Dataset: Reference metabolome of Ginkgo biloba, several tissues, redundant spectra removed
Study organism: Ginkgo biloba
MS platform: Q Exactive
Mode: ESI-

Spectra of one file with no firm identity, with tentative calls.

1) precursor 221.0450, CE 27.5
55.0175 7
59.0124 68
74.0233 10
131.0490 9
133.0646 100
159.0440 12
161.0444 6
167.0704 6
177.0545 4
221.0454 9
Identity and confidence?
Likely formula C11H10O5 ([M-H]-, ion C11H9O5-).

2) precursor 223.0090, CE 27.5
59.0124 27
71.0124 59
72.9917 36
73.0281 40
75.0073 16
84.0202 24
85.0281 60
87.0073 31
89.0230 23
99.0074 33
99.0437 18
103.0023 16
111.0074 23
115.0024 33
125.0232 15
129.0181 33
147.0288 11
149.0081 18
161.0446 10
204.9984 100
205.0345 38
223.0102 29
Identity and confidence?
Losses from the precursor: H2O to 204.9984, C2H2O3 to 149.0081. Formula: undetermined. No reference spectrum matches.

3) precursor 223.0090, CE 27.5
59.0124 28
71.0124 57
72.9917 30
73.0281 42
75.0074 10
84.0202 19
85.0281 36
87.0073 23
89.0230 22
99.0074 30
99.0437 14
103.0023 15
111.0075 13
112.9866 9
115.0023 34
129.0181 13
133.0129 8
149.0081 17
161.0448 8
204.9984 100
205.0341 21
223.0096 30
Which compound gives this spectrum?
Losses from the precursor: H2O to 204.9984, C2H2O3 to 149.0081. Formula: undetermined. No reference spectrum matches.

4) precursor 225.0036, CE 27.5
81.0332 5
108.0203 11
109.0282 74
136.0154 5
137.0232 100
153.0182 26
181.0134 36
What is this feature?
Losses from the precursor: CO2 to 181.0134. Formula: undetermined. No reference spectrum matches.

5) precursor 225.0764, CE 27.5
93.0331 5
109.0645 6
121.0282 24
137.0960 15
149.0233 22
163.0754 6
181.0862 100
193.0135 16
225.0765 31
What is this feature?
Ion formula probably C11H13O5-. (p = 0.56).
Peak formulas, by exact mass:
  m/z 181.0862 C10H13O3-
  m/z 225.0765 C11H13O5- precursor

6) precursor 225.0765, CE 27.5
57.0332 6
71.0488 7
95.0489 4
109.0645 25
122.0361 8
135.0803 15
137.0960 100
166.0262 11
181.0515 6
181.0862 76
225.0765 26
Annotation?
Losses from the precursor: CO2 to 181.0862. Fragments with one fitting formula: 166.0262 C6H4N3O3-, 122.0361 C5H4N3O-. Formula: undetermined. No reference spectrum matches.

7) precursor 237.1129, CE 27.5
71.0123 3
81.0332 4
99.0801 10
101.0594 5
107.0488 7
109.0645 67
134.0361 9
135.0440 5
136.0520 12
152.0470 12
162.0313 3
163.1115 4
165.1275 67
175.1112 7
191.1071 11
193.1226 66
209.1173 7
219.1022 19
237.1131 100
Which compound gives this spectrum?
The ion is C13H17O4-.

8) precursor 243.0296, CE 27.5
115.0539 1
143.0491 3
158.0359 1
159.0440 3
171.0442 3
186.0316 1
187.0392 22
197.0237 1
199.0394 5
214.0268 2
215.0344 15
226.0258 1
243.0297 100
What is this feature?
Losses from the precursor: CO to 215.0344, CO2 to 199.0394. Formula candidates: C8H8ClN4O3- 0.08. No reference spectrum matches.

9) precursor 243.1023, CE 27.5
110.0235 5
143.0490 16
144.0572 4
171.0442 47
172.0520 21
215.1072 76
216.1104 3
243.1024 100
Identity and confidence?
The ion is C15H15O3-.

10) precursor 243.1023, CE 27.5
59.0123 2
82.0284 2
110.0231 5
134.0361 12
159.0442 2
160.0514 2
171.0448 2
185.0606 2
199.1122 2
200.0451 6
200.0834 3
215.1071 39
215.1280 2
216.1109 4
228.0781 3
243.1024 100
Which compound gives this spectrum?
Ion formula probably C15H15O3-. (p = 0.87).
Peak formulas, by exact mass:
  m/z 171.0448 C11H7O2-
  m/z 185.0606 C12H9O2-
  m/z 199.1122 C14H15O-
  m/z 215.1071 C14H15O2-
  m/z 243.1024 C15H15O3- precursor

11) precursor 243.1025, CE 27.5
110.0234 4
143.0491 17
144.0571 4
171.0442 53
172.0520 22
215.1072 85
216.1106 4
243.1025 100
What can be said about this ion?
The ion is C15H15O3-.

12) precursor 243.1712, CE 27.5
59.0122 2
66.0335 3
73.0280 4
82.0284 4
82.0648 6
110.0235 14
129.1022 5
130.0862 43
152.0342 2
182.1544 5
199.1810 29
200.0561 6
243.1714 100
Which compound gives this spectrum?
Ion formula probably C12H23N2O3-. This spectrum alone may not be enough to confirm it.

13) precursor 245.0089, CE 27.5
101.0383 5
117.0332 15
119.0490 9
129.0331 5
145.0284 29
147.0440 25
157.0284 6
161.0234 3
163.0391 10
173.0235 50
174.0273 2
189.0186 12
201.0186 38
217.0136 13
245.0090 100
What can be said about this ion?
Likely formula C12H6O6 ([M-H]-, ion C12H5O6-).

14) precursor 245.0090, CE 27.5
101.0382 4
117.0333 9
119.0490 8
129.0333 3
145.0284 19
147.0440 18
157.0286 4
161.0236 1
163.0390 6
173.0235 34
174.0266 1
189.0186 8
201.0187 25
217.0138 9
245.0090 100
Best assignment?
Likely formula C12H6O6 ([M-H]-, ion C12H5O6-).

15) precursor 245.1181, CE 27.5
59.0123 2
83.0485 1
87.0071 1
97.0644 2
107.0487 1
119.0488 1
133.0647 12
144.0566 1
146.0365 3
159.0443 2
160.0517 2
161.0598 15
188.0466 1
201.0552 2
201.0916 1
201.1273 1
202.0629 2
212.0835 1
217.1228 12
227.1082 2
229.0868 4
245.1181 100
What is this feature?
The ion is C15H17O3-.

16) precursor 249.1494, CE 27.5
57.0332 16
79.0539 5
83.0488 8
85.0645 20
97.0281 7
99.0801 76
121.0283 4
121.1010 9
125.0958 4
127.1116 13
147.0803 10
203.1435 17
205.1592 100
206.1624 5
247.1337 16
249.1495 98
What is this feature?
The ion is C15H21O3-.

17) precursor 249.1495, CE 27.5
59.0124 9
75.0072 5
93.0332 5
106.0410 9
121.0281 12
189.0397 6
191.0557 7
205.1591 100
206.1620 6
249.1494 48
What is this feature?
Losses from the precursor: CO2 to 205.1591. Formula: undetermined. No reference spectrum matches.

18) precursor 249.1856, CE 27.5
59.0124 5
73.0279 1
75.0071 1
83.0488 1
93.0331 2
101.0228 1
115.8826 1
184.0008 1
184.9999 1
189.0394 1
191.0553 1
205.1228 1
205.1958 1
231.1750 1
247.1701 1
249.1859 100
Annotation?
Likely formula C16H26O2 ([M-H]-, ion C16H25O2-).

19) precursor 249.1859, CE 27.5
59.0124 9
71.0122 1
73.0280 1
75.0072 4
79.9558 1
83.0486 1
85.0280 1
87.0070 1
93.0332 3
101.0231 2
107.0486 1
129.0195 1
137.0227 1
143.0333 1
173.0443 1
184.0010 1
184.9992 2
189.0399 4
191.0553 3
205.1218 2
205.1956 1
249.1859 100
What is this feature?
Likely formula C16H26O2 ([M-H]-, ion C16H25O2-).

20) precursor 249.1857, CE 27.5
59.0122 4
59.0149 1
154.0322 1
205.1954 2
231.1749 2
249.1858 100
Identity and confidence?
Losses from the precursor: H2O to 231.1749, CO2 to 205.1954. Formula: undetermined. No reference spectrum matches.

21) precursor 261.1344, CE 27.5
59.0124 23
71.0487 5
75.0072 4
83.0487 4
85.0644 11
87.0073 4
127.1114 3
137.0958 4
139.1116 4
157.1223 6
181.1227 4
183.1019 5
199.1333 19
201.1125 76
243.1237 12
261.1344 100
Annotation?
Losses from the precursor: H2O to 243.1237, C2H4O2 to 201.1125. Formula: undetermined. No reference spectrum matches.

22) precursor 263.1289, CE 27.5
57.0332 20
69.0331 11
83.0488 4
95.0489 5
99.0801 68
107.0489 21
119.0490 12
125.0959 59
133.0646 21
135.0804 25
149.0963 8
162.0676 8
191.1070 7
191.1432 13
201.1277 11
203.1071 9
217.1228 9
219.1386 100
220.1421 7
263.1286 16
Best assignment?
The ion is C15H19O4-.
